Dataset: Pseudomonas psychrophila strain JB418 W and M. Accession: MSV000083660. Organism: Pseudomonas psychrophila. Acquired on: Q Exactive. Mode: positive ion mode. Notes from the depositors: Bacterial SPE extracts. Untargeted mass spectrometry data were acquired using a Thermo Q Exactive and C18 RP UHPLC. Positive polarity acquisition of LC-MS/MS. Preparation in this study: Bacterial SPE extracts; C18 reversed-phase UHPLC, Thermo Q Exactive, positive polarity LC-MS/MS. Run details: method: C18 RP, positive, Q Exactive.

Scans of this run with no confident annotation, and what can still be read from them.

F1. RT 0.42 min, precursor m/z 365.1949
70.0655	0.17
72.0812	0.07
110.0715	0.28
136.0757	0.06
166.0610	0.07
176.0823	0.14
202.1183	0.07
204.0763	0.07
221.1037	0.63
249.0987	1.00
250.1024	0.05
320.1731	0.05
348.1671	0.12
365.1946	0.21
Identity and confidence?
Likely formula C16H24N6O4 ([M+H]+, ion C16H25N6O4+). Confidence 0.75.
Structure candidates for C16H24N6O4 [M+H]+, most likely first: CC(C)C(NC(=O)C(Cc1cnc[nH]1)NC(=O)C1CCC(=O)N1)C(N)=O 27%; none of these 73%
Peak assignments: 70.0655 C4H8N+; 72.0812 C4H10N+; 110.0715 C5H8N3+; 136.0757 C8H10NO+; 166.0610 C7H8N3O2+; 176.0823 C9H10N3O+; 202.1183 C8H16N3O3+; 204.0763 C10H10N3O2+; 221.1037 C10H13N4O2+; 249.0987 C11H13N4O3+; 348.1671 C16H22N5O4+ (NH3 lost); 365.1946 C16H25N6O4+ precursor

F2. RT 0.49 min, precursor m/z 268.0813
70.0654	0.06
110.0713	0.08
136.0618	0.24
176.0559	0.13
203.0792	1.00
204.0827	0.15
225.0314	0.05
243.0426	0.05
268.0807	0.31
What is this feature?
Fragments with one fitting formula: 136.0618 C5H6N5+, 110.0713 C5H8N3+, 70.0654 C4H8N+. Commonly read as 136.0618 (protonated adenine), though other structures fit. Ranked ion formulas (unconfirmed): C12H14NO6+ (score 0.41, explains 41%). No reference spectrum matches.

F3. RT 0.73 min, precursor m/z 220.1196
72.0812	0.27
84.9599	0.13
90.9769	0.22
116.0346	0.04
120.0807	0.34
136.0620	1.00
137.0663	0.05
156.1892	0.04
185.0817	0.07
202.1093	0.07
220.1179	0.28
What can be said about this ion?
Likely Zeatin, CC(=CCNc1nc[nH]c2ncnc1-2)CO (C10H13N5O, [M+H]+). Likely class: Imidazopyrimidines. Confidence 0.89.
Structure candidates for C10H13N5O [M+H]+, most likely first: Zeatin, CC(=CCNc1nc[nH]c2ncnc1-2)CO 89%; none of these 11%
Peak assignments: 72.0812 C4H10N+; 120.0807 C8H10N+; 136.0620 C5H6N5+ protonated adenine; 185.0817 C10H9N4+ (H2O + NH3 lost); 202.1093 C10H12N5+ (H2O lost); 220.1179 C10H14N5O+ precursor

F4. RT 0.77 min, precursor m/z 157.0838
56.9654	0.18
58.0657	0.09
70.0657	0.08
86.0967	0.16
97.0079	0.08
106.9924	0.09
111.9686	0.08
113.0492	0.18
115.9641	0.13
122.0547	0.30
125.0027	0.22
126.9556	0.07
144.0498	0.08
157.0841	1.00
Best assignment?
No confident formula. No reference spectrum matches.

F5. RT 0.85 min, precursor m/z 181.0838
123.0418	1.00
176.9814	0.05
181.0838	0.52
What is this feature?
Tentative composition C8H14NaO3+. Confidence 0.64.
Peak assignments: 123.0418 C5H8NaO2+ (C3H6O lost); 181.0838 C8H14NaO3+ precursor

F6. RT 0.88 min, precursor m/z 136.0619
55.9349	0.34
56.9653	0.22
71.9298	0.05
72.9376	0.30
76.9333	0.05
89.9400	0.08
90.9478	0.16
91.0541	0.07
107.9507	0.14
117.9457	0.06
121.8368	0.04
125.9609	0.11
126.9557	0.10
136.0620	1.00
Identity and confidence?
Likely inorganic or metal-containing ion. Confidence 0.80.

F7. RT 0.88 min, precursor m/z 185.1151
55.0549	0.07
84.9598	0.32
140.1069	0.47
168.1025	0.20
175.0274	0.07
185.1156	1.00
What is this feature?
Fragments with one fitting formula: 140.1069 C8H14NO+. No confident formula. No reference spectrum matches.

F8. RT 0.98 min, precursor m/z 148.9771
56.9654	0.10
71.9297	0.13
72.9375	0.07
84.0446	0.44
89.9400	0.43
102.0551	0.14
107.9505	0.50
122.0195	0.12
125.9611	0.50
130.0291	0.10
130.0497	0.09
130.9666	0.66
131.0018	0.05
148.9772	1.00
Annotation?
Reads as iron adduct ion (FeC2H7NO3+). Confidence 0.97.

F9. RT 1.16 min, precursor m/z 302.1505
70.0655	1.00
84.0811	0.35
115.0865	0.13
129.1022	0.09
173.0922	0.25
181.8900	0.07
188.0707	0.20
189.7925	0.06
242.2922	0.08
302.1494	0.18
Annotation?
Tentatively prolyltryptophan, O=C(O)C(Cc1c[nH]c2ccccc12)NC(=O)C1CCCN1 or a related isomer (C16H19N3O3, [M+H]+). Confidence 0.66.
Structure candidates for C16H19N3O3 [M+H]+, most likely first: prolyltryptophan, O=C(O)C(Cc1c[nH]c2ccccc12)NC(=O)C1CCCN1 66%; none of these 34%
Peak assignments: 70.0655 C4H8N+; 84.0811 C5H10N+; 115.0865 C5H11N2O+; 129.1022 C6H13N2O+; 173.0922 C7H13N2O3+; 188.0707 C11H10NO2+; 302.1494 C16H20N3O3+ precursor

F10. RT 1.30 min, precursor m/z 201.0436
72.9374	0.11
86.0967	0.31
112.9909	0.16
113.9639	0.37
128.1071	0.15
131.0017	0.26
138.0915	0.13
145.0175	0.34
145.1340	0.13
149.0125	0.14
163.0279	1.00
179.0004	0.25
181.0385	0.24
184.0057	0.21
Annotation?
Mass differences fit HF to 181.0385. No confident formula. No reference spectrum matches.

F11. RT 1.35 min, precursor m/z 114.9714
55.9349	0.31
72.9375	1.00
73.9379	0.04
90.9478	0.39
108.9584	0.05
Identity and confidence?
Likely inorganic or metal-containing ion. Confidence 0.80.

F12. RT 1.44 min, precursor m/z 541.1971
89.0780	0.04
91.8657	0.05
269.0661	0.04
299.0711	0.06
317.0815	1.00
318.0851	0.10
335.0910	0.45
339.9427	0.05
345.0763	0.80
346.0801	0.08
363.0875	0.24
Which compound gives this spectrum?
Ranked ion formulas (unconfirmed): C31H29N2O7+ (score 0.39, explains 87%). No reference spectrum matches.

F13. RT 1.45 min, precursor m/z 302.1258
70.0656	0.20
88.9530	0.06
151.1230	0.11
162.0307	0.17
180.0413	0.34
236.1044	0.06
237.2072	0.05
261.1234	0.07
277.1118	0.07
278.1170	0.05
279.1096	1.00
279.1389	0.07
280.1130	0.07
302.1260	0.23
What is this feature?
Fragments with one fitting formula: 151.1230 C9H15N2+, 70.0656 C4H8N+. Commonly read as 70.0656 (proline immonium), though other structures fit. No confident formula. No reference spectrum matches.

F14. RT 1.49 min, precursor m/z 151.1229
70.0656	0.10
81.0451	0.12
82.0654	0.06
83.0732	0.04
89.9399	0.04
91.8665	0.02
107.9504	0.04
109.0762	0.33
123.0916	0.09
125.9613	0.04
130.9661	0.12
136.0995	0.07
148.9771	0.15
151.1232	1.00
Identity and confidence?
Tentative composition C9H15N2+. The call may need more than this one scan. Confidence 0.63.
Peak assignments: 70.0656 C4H8N+ (C5H7N lost); 81.0451 C4H5N2+ (C5H10 lost); 82.0654 C5H8N+ (C4H7N lost); 109.0762 C6H9N2+ (C3H6 lost); 123.0916 C7H11N2+ (C2H4 lost); 136.0995 C8H12N2+•; 151.1232 C9H15N2+ precursor

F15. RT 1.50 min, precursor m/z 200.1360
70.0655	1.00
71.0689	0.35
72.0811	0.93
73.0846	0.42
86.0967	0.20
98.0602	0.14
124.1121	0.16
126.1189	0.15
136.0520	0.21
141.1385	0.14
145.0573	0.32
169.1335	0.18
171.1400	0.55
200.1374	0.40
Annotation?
Fragments with one fitting formula: 141.1385 C8H17N2+, 124.1121 C8H14N+, 86.0967 C5H12N+, 72.0811 C4H10N+. Commonly read as 86.0967 (leucine or isoleucine immonium), though other structures fit. No confident formula. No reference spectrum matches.

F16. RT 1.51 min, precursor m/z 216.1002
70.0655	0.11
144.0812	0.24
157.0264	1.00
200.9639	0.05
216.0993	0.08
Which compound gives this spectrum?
Tentative composition C11H15NNaO2+. A better scan would help confirm this. Confidence 0.80.
Peak assignments: 70.0655 C4H8N+; 144.0812 C10H10N+ (CH5NaO2 lost); 157.0264 C8H6NaO2+ (C3H9N lost); 216.0993 C11H15NNaO2+ precursor

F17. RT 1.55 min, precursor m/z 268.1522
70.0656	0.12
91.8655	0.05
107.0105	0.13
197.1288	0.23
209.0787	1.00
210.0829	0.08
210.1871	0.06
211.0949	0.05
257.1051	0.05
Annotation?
A weak lead: CAR 5:0, C12H23NO4, [M+Na]+. Confidence 0.58.
Peak assignments: 70.0656 C4H8N+; 107.0105 C4H4NaO2+; 209.0787 C9H14NaO4+ (C3H9N lost); 211.0949 C9H16NaO4+ (C3H7N lost)

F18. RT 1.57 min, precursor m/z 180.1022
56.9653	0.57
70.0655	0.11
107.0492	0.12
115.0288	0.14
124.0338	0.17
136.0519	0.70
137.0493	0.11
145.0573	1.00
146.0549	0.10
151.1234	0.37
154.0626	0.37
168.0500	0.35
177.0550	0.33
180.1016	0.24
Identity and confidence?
Tentative composition C10H14NO2+. Some main peaks are unassigned, so the spectrum may be mixed.

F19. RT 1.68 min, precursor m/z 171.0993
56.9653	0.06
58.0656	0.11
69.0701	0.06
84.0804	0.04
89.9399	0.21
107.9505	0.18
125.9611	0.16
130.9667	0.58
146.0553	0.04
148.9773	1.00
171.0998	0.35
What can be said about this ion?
No confident formula. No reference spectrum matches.

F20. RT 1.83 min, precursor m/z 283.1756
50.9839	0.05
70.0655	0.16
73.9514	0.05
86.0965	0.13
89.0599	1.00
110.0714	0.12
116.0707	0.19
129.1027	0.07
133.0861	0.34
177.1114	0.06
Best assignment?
Fragments with one fitting formula: 133.0861 C6H13O3+, 129.1027 C6H13N2O+, 116.0707 C5H10NO2+, 110.0714 C5H8N3+, 89.0599 C4H9O2+, 86.0965 C5H12N+, 70.0655 C4H8N+. Commonly read as 133.0861 (polyethylene glycol unit), 89.0599 (polyethylene glycol unit), 70.0655 (proline immonium), though other structures fit. No confident formula. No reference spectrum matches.

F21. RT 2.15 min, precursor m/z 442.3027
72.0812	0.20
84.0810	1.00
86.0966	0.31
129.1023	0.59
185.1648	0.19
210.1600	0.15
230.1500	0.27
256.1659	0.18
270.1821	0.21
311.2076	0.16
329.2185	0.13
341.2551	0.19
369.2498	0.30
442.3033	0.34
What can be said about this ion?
Fragments with one fitting formula: 129.1023 C6H13N2O+, 86.0966 C5H12N+, 84.0810 C5H10N+, 72.0812 C4H10N+. Commonly read as 86.0966 (leucine or isoleucine immonium), 84.0810 (lysine or pipecolate immonium), though other structures fit. Ranked ion formulas (unconfirmed): C21H40N5O5+ (score 0.44, explains 100%). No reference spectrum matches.

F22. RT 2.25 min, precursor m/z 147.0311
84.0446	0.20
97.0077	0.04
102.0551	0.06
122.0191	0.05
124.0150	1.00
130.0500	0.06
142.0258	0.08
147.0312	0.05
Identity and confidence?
Fragments with one fitting formula: 84.0446 C4H6NO+. Commonly read as 84.0446 (glutamate or glutamine fragment), though other structures fit. No confident formula. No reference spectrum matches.

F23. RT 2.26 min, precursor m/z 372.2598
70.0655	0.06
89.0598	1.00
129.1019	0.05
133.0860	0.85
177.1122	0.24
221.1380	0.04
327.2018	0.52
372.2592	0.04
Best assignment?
Likely formula C16H34O8 ([M+NH4]+, ion C16H38NO8+). Likely class: Organooxygen compounds. Confidence 0.86.
Structure candidates for C16H34O8 [M+NH4]+, most likely first: CCOCCOCCOCCOCCOCCOCCOCCO 30%; CCC(O)COCCOCCOCCOCCOCCOCCO 5%; none of these 65%
Peak assignments: 89.0598 C4H9O2+; 133.0860 C6H13O3+; 177.1122 C8H17O4+; 327.2018 C14H31O8+ (C2H7N lost); 372.2592 C16H38NO8+ precursor

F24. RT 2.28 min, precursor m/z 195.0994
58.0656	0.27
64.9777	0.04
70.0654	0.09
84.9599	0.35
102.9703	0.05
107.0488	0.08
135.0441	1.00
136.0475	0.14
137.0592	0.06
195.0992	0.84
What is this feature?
Fragments with one fitting formula: 107.0488 C7H7O+, 70.0654 C4H8N+, 58.0656 C3H8N+. No confident formula. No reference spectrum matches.

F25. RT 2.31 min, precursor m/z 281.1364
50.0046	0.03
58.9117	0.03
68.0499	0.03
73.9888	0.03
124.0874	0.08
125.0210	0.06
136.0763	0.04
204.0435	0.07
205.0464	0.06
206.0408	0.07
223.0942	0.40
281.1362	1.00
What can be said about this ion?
Fragments with one fitting formula: 124.0874 C6H10N3+, 68.0499 C4H6N+. No confident formula. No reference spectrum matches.

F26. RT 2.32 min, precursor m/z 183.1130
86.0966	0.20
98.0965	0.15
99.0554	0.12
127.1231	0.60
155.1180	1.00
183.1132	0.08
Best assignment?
Likely formula C9H14N2O2 ([M+H]+, ion C9H15N2O2+). Confidence 0.76.
Structure candidates for C9H14N2O2 [M+H]+, most likely first: Cyclo(dehydroala-Leu), C=C1NC(=O)C(CC(C)C)NC1=O 25%; Brevibactin B, CC=C1NC(=O)C(C(C)C)NC1=O 4%; none of these 71%
Peak assignments: 86.0966 C5H12N+ (C4H3NO2 lost); 98.0965 C6H12N+ (C3H3NO2 lost); 99.0554 C4H7N2O+ (C5H8O lost); 127.1231 C7H15N2+ (C2O2 lost); 155.1180 C8H15N2O+ (CO lost); 183.1132 C9H15N2O2+ precursor

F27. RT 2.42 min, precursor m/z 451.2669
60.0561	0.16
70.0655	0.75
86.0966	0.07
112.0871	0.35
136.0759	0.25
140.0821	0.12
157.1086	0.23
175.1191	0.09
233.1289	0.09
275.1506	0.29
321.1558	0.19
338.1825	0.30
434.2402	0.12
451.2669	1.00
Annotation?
Tentatively Arg-Tyr-Ile, CCC(C)C(NC(=O)C(Cc1ccc(O)cc1)NC(=O)C(N)CCCN=C(N)N)C(=O)O or a related isomer (C21H34N6O5, [M+H]+). Confidence 0.52.
Peak assignments: 70.0655 C4H8N+; 86.0966 C5H12N+; 112.0871 C5H10N3+; 136.0759 C8H10NO+; 140.0821 C6H10N3O+; 157.1086 C6H13N4O+; 175.1191 C6H15N4O2+; 233.1289 C13H17N2O2+; 275.1506 C14H19N4O2+; 321.1558 C15H21N4O4+; 338.1825 C15H24N5O4+; 434.2402 C21H32N5O5+ (NH3 lost); 451.2669 C21H35N6O5+ precursor

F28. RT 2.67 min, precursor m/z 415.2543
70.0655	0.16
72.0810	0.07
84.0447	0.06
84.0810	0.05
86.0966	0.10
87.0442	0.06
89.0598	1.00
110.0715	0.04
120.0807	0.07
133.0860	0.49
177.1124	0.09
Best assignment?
Fragments with one fitting formula: 133.0860 C6H13O3+, 120.0807 C8H10N+, 89.0598 C4H9O2+, 87.0442 C4H7O2+, 86.0966 C5H12N+, 84.0810 C5H10N+, 84.0447 C4H6NO+, 72.0810 C4H10N+, 70.0655 C4H8N+. Commonly read as 133.0860 (polyethylene glycol unit), 89.0598 (polyethylene glycol unit), 70.0655 (proline immonium), though other structures fit. No confident formula. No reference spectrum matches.

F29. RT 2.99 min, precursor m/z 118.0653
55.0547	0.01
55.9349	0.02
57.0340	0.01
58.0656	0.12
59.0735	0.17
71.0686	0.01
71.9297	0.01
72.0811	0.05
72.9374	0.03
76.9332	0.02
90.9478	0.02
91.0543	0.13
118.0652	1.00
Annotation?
Ion formula C8H8N+; adduct and structure open. A better scan would help confirm this.
